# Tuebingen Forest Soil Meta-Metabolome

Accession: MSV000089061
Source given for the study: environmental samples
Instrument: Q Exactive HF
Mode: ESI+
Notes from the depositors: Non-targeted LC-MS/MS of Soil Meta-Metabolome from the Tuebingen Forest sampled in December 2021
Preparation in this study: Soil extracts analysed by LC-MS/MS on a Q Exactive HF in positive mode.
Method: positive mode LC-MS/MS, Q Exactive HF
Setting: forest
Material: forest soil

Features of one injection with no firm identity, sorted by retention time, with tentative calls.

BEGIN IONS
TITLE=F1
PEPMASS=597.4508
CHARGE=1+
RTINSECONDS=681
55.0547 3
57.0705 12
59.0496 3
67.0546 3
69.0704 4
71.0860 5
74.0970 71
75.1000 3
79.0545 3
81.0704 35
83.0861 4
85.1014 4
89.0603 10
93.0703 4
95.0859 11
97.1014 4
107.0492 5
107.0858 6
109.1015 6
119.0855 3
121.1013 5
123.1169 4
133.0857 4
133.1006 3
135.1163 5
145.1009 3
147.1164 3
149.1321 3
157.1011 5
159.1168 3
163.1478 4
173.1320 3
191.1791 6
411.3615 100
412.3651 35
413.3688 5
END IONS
Low-mass fragments fit 157.1011 C12H13+, 109.1015 C8H13+, 107.0858 C8H11+, 107.0492 C7H7O+, 95.0859 C7H11+, 81.0704 C6H9+.

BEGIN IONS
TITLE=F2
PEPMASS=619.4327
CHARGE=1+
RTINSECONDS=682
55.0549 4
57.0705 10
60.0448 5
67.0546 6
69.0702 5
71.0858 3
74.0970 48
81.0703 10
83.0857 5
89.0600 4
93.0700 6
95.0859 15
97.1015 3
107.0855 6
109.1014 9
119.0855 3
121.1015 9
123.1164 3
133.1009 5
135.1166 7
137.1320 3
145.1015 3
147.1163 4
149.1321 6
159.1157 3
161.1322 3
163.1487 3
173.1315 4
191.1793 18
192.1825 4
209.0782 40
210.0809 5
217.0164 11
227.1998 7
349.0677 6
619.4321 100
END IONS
Low-mass fragments fit 161.1322 C12H17+, 149.1321 C11H17+, 119.0855 C9H11+, 109.1014 C8H13+, 107.0855 C8H11+, 97.1015 C7H13+, 95.0859 C7H11+, 93.0700 C7H9+, 89.0600 C4H9O2+, 83.0857 C6H11+, 81.0703 C6H9+, 71.0858 C5H11+, 69.0702 C5H9+, 67.0546 C5H7+, 60.0448 C2H6NO+.

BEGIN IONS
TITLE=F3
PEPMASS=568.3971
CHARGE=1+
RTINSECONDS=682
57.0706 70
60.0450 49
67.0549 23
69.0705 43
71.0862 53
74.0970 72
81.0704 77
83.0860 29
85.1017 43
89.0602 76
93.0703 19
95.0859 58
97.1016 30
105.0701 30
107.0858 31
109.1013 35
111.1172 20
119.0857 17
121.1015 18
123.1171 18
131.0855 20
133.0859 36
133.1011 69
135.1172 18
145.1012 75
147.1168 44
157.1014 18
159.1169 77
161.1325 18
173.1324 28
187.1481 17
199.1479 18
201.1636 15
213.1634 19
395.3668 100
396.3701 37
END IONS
Low-mass fragments fit 161.1325 C12H17+, 157.1014 C12H13+, 119.0857 C9H11+, 111.1172 C8H15+, 109.1013 C8H13+, 107.0858 C8H11+, 105.0701 C8H9+, 97.1016 C7H13+, 95.0859 C7H11+, 93.0703 C7H9+, 89.0602 C4H9O2+, 85.1017 C6H13+. Possible markers: 89.0602 (polyethylene glycol unit).

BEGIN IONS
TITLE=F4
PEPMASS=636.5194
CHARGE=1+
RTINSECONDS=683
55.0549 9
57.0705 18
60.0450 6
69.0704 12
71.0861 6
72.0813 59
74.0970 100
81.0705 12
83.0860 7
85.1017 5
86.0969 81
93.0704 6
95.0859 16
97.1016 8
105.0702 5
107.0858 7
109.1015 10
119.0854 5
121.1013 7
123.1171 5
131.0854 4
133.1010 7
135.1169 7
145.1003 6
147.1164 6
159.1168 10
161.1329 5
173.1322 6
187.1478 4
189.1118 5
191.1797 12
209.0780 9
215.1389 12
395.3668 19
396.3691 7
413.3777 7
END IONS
Best ion formula, uncertain: C38H70NO6+.
Assigned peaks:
  m/z 413.3777 C29H49O+
  m/z 191.1797 C14H23+
  m/z 189.1118 C9H17O4+
  m/z 187.1478 C14H19+
  m/z 161.1329 C12H17+
  m/z 119.0854 C9H11+
  m/z 109.1015 C8H13+
  m/z 107.0858 C8H11+
  m/z 105.0702 C8H9+
  m/z 97.1016 C7H13+
  m/z 95.0859 C7H11+
  m/z 93.0704 C7H9+
  m/z 86.0969 C5H12N+
  m/z 85.1017 C6H13+
  m/z 83.0860 C6H11+
  m/z 81.0705 C6H9+
  m/z 74.0970 C4H12N+
  m/z 72.0813 C4H10N+
  m/z 71.0861 C5H11+
  m/z 69.0704 C5H9+
  m/z 60.0450 C2H6NO+
  m/z 57.0705 C4H9+
  m/z 55.0549 C4H7+

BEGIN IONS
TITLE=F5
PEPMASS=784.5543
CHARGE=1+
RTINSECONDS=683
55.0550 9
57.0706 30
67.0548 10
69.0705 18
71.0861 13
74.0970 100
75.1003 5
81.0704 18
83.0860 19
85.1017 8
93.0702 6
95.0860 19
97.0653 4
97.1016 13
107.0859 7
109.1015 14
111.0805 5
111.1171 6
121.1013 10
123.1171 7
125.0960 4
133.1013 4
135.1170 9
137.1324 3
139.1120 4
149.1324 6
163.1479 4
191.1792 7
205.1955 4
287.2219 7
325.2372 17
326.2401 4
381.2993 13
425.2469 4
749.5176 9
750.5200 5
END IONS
Best ion formula, uncertain: C41H79NNaO11+. Another ion of the same compound would help confirm this.
Assigned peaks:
  m/z 381.2993 C23H41O4+
  m/z 325.2372 C19H33O4+
  m/z 287.2219 C16H31O4+
  m/z 191.1792 C14H23+
  m/z 149.1324 C11H17+
  m/z 111.1171 C8H15+
  m/z 111.0805 C7H11O+
  m/z 109.1015 C8H13+
  m/z 107.0859 C8H11+
  m/z 97.1016 C7H13+
  m/z 95.0860 C7H11+
  m/z 93.0702 C7H9+
  m/z 85.1017 C6H13+
  m/z 83.0860 C6H11+
  m/z 81.0704 C6H9+
  m/z 74.0970 C4H12N+
  m/z 71.0861 C5H11+
  m/z 69.0705 C5H9+
  m/z 67.0548 C5H7+
  m/z 57.0706 C4H9+
  m/z 55.0550 C4H7+

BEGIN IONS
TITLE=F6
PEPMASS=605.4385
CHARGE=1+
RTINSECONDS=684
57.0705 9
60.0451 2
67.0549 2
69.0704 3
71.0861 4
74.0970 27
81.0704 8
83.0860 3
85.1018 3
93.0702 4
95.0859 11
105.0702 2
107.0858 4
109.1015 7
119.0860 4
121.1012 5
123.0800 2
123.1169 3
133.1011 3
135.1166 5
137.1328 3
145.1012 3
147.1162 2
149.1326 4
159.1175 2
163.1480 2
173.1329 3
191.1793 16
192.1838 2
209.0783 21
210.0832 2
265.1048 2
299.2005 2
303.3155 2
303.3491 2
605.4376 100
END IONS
Low-mass fragments fit 163.1480 C12H19+, 149.1326 C11H17+, 137.1328 C10H17+, 119.0860 C9H11+, 109.1015 C8H13+, 107.0858 C8H11+, 105.0702 C8H9+, 95.0859 C7H11+, 93.0702 C7H9+, 83.0860 C6H11+, 69.0704 C5H9+.

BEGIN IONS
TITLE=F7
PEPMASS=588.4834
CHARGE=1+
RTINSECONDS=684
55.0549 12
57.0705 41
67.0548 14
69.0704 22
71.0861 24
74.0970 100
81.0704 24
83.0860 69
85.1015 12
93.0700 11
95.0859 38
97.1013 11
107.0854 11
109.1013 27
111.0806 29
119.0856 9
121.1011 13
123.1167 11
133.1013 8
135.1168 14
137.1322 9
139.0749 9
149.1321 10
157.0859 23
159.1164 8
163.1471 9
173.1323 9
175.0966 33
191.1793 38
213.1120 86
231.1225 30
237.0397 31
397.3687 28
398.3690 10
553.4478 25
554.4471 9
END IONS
Neutral losses: H2O + NH3 to 553.4478. Low-mass fragments fit 157.0859 C8H13O3+, 149.1321 C11H17+, 137.1322 C10H17+, 119.0856 C9H11+, 111.0806 C7H11O+, 109.1013 C8H13+, 107.0854 C8H11+, 97.1013 C7H13+, 95.0859 C7H11+, 93.0700 C7H9+, 85.1015 C6H13+, 83.0860 C6H11+, 69.0704 C5H9+.

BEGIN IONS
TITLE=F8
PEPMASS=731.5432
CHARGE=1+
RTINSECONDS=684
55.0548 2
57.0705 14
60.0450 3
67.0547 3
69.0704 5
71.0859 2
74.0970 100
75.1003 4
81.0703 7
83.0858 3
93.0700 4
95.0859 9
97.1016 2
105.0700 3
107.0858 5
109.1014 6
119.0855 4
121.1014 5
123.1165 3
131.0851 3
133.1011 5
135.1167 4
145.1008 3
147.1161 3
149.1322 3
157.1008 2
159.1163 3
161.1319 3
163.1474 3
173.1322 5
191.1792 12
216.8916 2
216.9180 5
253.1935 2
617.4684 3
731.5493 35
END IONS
Low-mass fragments fit 109.1014 C8H13+, 107.0858 C8H11+, 95.0859 C7H11+, 81.0703 C6H9+.
